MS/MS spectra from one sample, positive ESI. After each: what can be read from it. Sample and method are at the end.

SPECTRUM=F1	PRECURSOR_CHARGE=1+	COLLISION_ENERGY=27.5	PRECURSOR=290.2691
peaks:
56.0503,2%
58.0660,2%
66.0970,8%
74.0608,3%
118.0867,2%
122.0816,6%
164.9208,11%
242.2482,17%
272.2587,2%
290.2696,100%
Ion C16H36NO3+, likely [M]+ of C16H36NO3; structure open. Class: Organonitrogen compounds. Estimated probability 0.72. Observed at 72 s.
Chance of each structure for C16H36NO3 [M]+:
dodecyl-hydroxy-bis(2-hydroxyethyl)azanium, CCCCCCCCCCCC[N+](O)(CCO)CCO, p=47%
CCCCCCCCCCCC[N+](CO)(CO)CCO (in silico), p=5%
other, p=48%
Fragment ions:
m/z 56.0503 C3H6N+
m/z 58.0660 C3H8N+
m/z 74.0608 C3H8NO+
m/z 118.0867 C5H12NO2+
m/z 122.0816 C4H12NO3+
m/z 242.2482 C15H32NO+
m/z 272.2587 C16H34NO2+
m/z 290.2696 C16H36NO3+ precursor

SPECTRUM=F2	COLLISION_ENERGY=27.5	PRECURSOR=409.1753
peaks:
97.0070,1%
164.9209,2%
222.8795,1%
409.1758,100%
Ion formula probably C21H26N2NaO5+. Another ion of the same compound would help confirm this. Observed at 73 s.

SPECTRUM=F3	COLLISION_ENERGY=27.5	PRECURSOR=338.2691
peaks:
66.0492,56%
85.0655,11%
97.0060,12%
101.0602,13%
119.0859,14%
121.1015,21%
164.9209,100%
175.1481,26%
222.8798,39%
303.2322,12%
Ion formula C20H36NO3+; adduct and structure open. Another ion of the same compound would help confirm this. Some main peaks are unassigned, so the spectrum may be mixed. The spectrum may be mixed. Observed at 73 s.

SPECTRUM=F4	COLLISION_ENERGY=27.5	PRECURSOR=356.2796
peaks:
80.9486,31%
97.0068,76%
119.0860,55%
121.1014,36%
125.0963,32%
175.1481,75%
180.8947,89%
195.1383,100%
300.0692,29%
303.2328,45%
Ion formula probably C20H38NO4+. A better scan would help confirm this. Estimated probability 0.73. Observed at 73 s.
Fragment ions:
m/z 119.0860 C9H11+
m/z 121.1014 C9H13+
m/z 125.0963 C8H13O+
m/z 175.1481 C13H19+
m/z 195.1383 C12H19O2+
m/z 303.2328 C20H31O2+

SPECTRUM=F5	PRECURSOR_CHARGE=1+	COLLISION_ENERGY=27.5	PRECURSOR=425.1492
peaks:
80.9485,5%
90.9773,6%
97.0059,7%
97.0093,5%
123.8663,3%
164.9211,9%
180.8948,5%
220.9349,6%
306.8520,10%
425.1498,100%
Ion formula probably C21H26KN2O5+. Another ion of the same compound would help confirm this. Observed at 74 s.

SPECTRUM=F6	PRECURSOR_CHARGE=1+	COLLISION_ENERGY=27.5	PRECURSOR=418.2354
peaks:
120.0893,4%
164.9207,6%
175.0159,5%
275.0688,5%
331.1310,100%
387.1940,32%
Mass differences fit CH5N to 387.1940. Tentative formulas, best first: C20H37NO6P+, score 0.42. Observed at 75 s.

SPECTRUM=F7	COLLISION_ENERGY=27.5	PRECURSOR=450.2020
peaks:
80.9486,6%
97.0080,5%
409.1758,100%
Tentative formulas, best first: C16H38NO9P2+, score 0.08. Observed at 75 s.

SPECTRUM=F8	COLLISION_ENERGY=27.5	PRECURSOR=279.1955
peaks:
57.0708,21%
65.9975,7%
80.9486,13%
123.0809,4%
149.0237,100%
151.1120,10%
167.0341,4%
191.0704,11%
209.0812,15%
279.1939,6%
Ion formula C17H27O3+; adduct and structure open. The spectrum may be mixed. Observed at 76 s.

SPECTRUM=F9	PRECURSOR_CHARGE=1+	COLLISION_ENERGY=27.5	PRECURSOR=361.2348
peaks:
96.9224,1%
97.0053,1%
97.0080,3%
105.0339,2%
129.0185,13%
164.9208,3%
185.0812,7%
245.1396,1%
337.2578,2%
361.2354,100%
Ion formula probably C20H34NaO4+. Another ion of the same compound would help confirm this. Estimated probability 0.68. Observed at 76 s.
Fragment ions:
m/z 105.0339 C7H5O+
m/z 129.0185 C5H5O4+
m/z 185.0812 C9H13O4+
m/z 361.2354 C20H34NaO4+ precursor

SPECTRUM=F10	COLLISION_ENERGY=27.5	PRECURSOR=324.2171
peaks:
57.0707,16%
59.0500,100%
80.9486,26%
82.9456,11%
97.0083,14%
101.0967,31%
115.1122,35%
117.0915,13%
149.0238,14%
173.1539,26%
Ion formula probably C18H30NO4+. A better scan would help confirm this. Estimated probability 0.69. The spectrum may be mixed. Observed at 77 s.
Fragment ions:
m/z 57.0707 C4H9+
m/z 59.0500 C3H7O+
m/z 101.0967 C6H13O+
m/z 115.1122 C7H15O+
m/z 117.0915 C6H13O2+
m/z 149.0238 C8H5O3+
m/z 173.1539 C10H21O2+

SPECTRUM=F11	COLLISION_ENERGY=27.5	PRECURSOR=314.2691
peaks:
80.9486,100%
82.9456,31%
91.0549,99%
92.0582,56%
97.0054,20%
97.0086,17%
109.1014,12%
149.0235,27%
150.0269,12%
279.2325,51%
Ion formula probably C18H36NO3+. Some main peaks are unassigned, so the spectrum may be mixed. Observed at 77 s.

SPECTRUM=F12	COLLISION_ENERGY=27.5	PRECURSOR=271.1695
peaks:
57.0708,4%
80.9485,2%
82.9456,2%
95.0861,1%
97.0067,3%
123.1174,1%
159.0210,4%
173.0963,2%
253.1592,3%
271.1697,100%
Ion formula probably C18H23O2+. A better scan would help confirm this. Estimated probability 0.84. The spectrum may be mixed. Observed at 78 s.
Fragment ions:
m/z 57.0708 C4H9+
m/z 95.0861 C7H11+
m/z 123.1174 C9H15+
m/z 173.0963 C12H13O+
m/z 253.1592 C18H21O+
m/z 271.1697 C18H23O2+ precursor

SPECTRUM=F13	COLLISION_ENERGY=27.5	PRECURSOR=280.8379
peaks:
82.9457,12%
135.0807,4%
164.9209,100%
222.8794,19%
Likely inorganic or metal-containing ion. Estimated probability 0.80. The spectrum may be mixed. Observed at 78 s.

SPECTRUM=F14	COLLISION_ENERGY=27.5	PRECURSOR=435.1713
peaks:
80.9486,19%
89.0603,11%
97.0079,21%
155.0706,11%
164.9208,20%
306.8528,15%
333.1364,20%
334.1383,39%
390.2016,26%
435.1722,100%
Low-mass fragments fit 155.0706 C8H11O3+, 89.0603 C4H9O2+. Commonly read as 89.0603 (polyethylene glycol unit), though other structures fit. Observed at 79 s.

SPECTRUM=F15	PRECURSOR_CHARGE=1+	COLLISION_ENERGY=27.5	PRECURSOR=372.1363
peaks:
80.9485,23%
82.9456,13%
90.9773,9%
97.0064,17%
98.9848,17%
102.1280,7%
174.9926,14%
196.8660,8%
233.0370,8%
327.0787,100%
Mass differences fit C2H7N to 327.0787. Low-mass fragments fit 102.1280 C6H16N+. Observed at 79 s.

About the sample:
Organism: Homo sapiens
MS platform: Thermo Q Exactive Orbitrap
Study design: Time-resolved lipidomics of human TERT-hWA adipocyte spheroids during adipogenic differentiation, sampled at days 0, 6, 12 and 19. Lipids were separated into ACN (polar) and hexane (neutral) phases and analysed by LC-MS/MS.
Material: Adipocyte spheroids
Time: day 0
Treatment: adipogenic differentiation cocktail
Extract: ACN phase
Strain: TERT-hWA
Method: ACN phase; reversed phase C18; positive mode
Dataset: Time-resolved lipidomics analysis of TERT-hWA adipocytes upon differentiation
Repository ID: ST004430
